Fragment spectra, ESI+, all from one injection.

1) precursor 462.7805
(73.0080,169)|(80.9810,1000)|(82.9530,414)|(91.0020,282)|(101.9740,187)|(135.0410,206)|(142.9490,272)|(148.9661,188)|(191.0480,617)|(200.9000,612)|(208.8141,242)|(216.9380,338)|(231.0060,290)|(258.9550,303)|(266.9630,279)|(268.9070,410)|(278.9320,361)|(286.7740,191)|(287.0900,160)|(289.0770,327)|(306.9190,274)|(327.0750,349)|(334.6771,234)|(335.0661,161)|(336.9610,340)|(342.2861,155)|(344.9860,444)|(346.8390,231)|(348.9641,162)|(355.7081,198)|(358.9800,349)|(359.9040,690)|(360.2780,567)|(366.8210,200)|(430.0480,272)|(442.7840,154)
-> Reads as inorganic or metal-containing ion. tR 8.6 min.

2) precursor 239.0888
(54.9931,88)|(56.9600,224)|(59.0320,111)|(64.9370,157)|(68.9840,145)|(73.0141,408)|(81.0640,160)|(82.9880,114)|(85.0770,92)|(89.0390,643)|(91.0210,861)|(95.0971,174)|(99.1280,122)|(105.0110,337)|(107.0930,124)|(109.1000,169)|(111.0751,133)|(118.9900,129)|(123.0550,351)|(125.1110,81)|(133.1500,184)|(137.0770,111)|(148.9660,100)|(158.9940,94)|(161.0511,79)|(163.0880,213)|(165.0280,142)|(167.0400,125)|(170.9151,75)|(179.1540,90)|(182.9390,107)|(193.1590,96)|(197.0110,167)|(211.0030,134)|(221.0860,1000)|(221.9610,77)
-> Formula: undetermined. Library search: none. tR 8.6 min.

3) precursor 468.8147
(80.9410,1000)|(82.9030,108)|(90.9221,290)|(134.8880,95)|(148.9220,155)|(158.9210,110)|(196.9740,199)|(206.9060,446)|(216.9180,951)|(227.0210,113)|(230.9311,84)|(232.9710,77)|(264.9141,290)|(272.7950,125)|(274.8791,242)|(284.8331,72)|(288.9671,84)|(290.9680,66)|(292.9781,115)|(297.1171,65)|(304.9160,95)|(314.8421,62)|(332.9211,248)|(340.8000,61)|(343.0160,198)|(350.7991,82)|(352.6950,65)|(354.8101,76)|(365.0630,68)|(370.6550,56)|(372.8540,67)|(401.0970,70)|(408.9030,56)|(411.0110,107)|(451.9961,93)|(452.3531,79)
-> Reads as inorganic or metal-containing ion. tR 8.6 min.

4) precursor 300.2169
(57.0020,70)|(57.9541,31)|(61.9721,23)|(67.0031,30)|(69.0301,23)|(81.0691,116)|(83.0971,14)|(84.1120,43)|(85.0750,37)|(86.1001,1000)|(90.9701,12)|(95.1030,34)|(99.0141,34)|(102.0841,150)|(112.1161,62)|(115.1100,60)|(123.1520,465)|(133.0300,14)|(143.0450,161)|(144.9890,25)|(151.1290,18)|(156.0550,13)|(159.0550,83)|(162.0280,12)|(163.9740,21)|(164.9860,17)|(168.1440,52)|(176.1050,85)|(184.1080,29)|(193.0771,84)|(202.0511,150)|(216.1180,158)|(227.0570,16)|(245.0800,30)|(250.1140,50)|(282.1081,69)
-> The ion is C16H30NO4+. This scan alone may not settle the call. Some main peaks are unassigned, so the spectrum may be mixed. tR 8.6 min.

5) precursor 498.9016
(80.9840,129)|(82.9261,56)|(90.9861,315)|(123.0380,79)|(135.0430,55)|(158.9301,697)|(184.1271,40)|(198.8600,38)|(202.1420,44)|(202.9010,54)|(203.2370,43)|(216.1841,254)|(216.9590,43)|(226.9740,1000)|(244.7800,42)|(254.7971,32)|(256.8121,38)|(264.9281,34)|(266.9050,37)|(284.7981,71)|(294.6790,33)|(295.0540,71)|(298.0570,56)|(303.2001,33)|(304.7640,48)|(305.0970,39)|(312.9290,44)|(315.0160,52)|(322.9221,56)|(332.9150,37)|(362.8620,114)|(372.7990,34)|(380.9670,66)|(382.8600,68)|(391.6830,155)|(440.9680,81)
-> Reads as inorganic or metal-containing ion. tR 8.6 min.

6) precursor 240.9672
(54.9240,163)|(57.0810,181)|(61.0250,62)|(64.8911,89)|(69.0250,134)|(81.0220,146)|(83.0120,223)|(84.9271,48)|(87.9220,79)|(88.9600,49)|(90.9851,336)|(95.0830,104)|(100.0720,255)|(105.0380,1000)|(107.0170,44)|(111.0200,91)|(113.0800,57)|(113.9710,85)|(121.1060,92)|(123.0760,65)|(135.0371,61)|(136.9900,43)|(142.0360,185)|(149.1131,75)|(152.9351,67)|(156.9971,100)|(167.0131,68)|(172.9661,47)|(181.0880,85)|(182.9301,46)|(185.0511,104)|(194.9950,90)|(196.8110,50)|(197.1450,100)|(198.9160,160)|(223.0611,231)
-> Probably not a sample metabolite as such: salt cluster ion, C4H3O4F3Na3+. This scan alone may not settle the call. tR 8.6 min.

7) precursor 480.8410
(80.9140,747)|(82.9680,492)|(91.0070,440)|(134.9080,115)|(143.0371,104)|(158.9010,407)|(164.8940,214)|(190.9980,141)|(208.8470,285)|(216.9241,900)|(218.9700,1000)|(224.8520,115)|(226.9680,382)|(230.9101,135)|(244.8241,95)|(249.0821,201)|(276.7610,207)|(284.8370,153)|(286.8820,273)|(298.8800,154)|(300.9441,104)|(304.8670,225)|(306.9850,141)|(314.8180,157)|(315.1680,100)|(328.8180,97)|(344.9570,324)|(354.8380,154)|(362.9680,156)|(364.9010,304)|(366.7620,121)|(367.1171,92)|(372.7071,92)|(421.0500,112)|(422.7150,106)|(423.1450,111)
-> Reads as inorganic or metal-containing ion. tR 8.6 min.

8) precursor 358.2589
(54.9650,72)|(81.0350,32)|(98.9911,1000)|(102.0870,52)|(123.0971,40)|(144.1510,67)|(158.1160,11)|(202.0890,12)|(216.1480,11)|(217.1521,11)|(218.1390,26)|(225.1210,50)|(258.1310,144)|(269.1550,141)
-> Tentative composition C19H36NO5+. This scan alone may not settle the call. Some main peaks are unassigned, so the spectrum may be mixed. tR 8.6 min.

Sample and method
Sample origin: Homo sapiens
Acquired on: Orbitrap Eclipse
Preparation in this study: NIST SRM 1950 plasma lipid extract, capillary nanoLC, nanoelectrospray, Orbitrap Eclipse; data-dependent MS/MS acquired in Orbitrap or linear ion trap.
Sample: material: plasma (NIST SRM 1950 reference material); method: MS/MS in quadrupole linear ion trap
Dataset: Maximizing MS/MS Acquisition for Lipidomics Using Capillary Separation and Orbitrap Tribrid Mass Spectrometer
